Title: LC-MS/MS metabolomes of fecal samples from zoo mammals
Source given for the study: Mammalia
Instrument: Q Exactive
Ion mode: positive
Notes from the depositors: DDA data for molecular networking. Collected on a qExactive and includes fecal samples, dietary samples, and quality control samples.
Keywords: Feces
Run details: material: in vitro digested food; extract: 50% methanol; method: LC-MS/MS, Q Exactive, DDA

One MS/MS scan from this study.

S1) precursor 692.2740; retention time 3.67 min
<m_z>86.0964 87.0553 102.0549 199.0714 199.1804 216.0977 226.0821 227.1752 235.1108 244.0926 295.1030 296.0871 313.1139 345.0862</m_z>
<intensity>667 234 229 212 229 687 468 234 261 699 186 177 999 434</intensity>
Small ions: 102.0549 C4H8NO2+, 87.0553 C3H7N2O+, 86.0964 C5H12N+. Possible markers: 86.0964 (leucine or isoleucine immonium).
